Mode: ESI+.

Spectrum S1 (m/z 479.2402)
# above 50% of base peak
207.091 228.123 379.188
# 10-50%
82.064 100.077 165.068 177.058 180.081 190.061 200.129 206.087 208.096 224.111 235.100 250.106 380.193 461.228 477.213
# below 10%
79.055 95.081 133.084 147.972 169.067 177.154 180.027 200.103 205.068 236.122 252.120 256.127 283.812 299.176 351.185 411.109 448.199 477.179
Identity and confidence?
Mass differences fit H2O to 461.228. C25H31N6O4+; most likely C25H30N6O4 as [M+H]+. No structure assigned. A better scan would help confirm this. Estimated probability 0.90. Observed at 195 s.

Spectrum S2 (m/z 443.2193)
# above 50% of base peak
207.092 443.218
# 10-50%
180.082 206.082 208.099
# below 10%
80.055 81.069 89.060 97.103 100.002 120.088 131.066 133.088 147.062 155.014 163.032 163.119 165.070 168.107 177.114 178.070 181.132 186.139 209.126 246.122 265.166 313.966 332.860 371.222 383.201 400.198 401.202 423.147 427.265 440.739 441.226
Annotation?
Main product ions: 371.222 C24H27N4+, 265.166 C13H21N4O2+, 246.122 C13H16N3O2+, 207.092 C14H11N2+, 165.070 C13H9+, 163.119 C5H15N4O2+. Tentative composition C25H27N6O2+. Estimated probability 0.58. Observed at 238 s.
Chance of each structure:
  CCCCc1nc2c(n1Cc1ccc(-c3ccccc3-c3nn[nH]n3)cc1)C(=O)OC2(C)C as [M+H]+ (in silico) (10%)
  CCCc1nc(C(C)(C)O)c(C(=O)OC)n1Cc1ccc(-c2ccccc2-c2nn[nH]n2)cc1 as [M+H-H2O]+ (6%)
  not listed (84%)

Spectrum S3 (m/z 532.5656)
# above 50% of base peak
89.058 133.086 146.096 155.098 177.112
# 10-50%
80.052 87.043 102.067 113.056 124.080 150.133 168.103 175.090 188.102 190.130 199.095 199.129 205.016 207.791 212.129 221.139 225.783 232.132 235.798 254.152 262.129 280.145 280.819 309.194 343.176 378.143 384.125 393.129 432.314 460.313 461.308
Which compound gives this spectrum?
By mass alone: 146.096 C10H12N+, 133.086 C6H13O3+, 87.043 C4H7O2+. Commonly read as 133.086 (polyethylene glycol unit), though other structures fit. Formula: undetermined. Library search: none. Observed at 243 s.

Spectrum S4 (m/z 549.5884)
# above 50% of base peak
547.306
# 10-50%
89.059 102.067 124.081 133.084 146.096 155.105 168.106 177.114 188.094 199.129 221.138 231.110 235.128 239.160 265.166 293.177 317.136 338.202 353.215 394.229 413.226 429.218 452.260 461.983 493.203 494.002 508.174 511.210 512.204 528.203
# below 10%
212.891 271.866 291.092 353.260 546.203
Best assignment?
By mass alone: 146.096 C10H12N+, 89.059 C4H9O2+. Commonly read as 89.059 (polyethylene glycol unit), though other structures fit. Formula: undetermined. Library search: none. Observed at 246 s.

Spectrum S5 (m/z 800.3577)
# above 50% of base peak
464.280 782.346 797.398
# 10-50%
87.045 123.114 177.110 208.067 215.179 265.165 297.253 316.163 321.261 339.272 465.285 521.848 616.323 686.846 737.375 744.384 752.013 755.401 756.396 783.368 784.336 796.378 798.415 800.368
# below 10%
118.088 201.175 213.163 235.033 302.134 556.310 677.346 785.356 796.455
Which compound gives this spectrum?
Mass differences fit H2O to 782.346. By mass alone: 87.045 C4H7O2+. Formula: undetermined. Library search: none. Observed at 361 s.

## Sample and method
Source: Homo sapiens
Instrument: maXis
Preparation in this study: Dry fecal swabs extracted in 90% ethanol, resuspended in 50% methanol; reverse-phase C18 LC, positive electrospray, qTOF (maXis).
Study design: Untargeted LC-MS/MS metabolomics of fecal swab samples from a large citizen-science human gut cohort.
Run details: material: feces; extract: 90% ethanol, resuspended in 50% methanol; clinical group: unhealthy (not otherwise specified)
Project: AmericanGut3K dataset
Keywords: Fecal
Repository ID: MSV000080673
